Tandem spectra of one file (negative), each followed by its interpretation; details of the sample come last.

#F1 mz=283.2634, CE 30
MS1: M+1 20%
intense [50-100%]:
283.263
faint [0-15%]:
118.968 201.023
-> Ion formula probably C18H35O2-. tR 11.8 min.

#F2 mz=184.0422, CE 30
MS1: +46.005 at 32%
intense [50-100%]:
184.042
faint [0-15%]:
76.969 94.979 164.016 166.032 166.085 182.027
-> Ion formula probably C8H10NO2S-. This ion alone may not settle the call. tR 11.8 min.

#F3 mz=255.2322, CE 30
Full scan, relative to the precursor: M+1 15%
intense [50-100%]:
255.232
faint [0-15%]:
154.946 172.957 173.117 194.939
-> Ion formula probably C16H31O2-. tR 11.8 min.

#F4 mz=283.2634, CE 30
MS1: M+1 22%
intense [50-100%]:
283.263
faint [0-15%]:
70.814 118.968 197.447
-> The ion is C18H35O2-. A better scan would help confirm this. tR 11.8 min.

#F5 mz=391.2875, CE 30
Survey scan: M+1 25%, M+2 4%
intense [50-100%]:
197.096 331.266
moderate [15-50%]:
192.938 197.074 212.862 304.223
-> Ion formula probably C21H43O4S-. A better scan would help confirm this. tR 11.9 min.

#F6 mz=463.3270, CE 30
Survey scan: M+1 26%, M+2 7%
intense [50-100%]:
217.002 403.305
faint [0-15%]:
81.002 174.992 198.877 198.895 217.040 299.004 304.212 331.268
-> Ion formula probably C24H47O8-. A better scan would help confirm this. Some main peaks are unassigned, so the spectrum may be mixed. tR 11.9 min.

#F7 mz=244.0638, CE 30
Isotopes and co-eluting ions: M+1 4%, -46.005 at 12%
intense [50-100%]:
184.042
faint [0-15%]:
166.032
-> The ion is C10H14NO4S-. A better scan would help confirm this. tR 11.9 min.
Peaks: 166.032 C8H8NOS- loss of C2H6O3 | 184.042 C8H10NO2S- loss of C2H4O2

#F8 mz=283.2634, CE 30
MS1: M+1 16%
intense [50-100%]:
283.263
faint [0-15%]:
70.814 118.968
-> The ion is C18H35O2-. A better scan would help confirm this. tR 11.9 min.

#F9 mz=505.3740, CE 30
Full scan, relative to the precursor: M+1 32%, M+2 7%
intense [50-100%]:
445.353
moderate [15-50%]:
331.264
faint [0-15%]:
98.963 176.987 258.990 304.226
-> Ion formula probably C27H53O8-. A better scan would help confirm this. tR 12.0 min.
Peaks: 445.353 C25H49O6- loss of C2H4O2

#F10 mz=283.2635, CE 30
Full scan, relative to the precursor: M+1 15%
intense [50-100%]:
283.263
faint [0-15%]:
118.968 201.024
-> Ion formula probably C18H35O2-. tR 12.0 min.

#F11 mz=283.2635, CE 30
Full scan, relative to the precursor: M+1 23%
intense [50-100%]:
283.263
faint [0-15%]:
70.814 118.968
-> The ion is C18H35O2-. A better scan would help confirm this. tR 12.1 min.

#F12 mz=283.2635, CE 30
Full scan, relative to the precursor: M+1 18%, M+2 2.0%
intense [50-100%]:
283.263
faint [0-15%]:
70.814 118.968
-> The ion is C18H35O2-. A better scan would help confirm this. tR 12.2 min.

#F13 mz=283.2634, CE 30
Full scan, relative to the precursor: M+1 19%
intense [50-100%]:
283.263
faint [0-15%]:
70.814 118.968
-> The ion is C18H35O2-. A better scan would help confirm this. tR 12.2 min.

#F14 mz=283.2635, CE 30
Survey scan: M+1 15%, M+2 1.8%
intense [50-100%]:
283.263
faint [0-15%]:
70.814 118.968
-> The ion is C18H35O2-. A better scan would help confirm this. tR 12.3 min.

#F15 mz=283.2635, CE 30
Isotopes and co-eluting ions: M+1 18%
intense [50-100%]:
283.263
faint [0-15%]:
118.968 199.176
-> The ion is C18H35O2-. A better scan would help confirm this. tR 12.3 min.

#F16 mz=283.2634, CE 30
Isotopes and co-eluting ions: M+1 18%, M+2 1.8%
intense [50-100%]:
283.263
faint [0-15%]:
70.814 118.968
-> The ion is C18H35O2-. A better scan would help confirm this. tR 12.4 min.

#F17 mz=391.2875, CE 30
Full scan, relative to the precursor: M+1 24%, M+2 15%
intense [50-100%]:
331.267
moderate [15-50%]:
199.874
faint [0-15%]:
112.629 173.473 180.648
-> Ion formula probably C21H43O4S-. A better scan would help confirm this. tR 12.4 min.
Peaks: 331.267 C19H39O2S- loss of C2H4O2

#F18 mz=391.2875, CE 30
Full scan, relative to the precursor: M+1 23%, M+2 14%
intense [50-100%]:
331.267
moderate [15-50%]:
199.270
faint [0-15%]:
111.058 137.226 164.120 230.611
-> Ion formula probably C21H43O4S-. A better scan would help confirm this. tR 12.5 min.
Peaks: 164.120 C11H16O-• | 331.267 C19H39O2S- loss of C2H4O2

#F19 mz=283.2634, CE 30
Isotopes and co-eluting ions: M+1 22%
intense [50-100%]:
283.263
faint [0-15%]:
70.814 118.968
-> The ion is C18H35O2-. A better scan would help confirm this. tR 12.5 min.

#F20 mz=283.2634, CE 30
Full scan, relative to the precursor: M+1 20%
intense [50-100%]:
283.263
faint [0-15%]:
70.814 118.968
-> The ion is C18H35O2-. A better scan would help confirm this. tR 12.5 min.

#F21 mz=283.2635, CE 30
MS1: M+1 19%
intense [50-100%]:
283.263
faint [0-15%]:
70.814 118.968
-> The ion is C18H35O2-. A better scan would help confirm this. tR 12.6 min.

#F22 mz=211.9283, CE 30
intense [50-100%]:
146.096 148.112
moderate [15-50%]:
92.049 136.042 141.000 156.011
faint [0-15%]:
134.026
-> No confident match or formula. The spectrum may be mixed. tR 12.6 min.

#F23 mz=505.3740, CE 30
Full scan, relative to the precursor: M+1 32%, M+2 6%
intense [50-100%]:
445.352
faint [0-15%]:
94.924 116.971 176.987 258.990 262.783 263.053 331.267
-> Ion formula probably C27H53O8-. A better scan would help confirm this. tR 12.6 min.
Peaks: 445.352 C25H49O6- loss of C2H4O2

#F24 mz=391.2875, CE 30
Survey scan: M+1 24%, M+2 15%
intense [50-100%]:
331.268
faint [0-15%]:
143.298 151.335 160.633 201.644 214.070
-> Ion formula probably C21H43O4S-. A better scan would help confirm this. tR 12.6 min.

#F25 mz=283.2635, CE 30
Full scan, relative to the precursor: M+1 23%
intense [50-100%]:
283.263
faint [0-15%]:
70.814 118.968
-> The ion is C18H35O2-. A better scan would help confirm this. tR 12.7 min.

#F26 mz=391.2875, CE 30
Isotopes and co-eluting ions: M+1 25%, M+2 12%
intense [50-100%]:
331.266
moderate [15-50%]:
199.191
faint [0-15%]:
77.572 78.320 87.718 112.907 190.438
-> Ion formula probably C21H43O4S-. A better scan would help confirm this. Some main peaks are unassigned, so the spectrum may be mixed. tR 12.7 min.

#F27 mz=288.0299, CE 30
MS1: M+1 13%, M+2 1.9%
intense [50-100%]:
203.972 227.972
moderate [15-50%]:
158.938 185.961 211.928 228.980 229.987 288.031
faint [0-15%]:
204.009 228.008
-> Likely inorganic or metal-containing ion. tR 12.7 min.

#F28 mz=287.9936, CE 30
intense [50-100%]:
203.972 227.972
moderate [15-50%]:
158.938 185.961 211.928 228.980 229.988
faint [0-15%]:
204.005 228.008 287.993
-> Likely inorganic or metal-containing ion. The spectrum may be mixed. tR 12.7 min.

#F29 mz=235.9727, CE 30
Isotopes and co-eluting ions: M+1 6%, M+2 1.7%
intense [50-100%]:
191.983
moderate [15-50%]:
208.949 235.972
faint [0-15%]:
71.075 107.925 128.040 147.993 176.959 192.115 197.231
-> Likely inorganic or metal-containing ion. tR 12.7 min.

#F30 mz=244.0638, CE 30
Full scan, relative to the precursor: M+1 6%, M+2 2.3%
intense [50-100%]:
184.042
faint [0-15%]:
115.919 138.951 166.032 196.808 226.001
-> Candidate ion formulas, none certain: C10H14NO4S- (70% of fragment height). Top candidate: [M-H]- of C10H15NO4S. Under C10H14NO4S-: peaks explained: 184.042 C8H10NO2S-, 166.032 C8H8NOS-. Mass differences fit C2H4O2 to 184.042. tR 12.7 min.

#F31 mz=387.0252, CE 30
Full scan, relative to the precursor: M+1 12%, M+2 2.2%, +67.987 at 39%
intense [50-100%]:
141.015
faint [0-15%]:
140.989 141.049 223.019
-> Reads as salt cluster ion (C10H15O10Na4-). tR 12.7 min.

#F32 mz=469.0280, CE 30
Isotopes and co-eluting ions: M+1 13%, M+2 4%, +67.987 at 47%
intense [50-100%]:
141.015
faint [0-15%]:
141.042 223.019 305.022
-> Reads as salt cluster ion (C12H18O12Na5-). tR 12.7 min.

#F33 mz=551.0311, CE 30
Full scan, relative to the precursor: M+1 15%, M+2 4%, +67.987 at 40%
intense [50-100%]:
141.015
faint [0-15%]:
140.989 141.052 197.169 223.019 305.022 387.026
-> Reads as salt cluster ion (C14H21O14Na6-). tR 12.7 min.

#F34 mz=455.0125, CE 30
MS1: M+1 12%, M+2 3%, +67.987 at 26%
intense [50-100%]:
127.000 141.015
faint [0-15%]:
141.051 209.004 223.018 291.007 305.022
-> Reads as magnesium adduct ion (MgC16H15O12S-). tR 12.7 min.

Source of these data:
Acquired on: Thermo Q Exactive Plus Orbitrap
Run details: run type: pooled QC; method: CSH, negative mode; material: Jejunum
Study: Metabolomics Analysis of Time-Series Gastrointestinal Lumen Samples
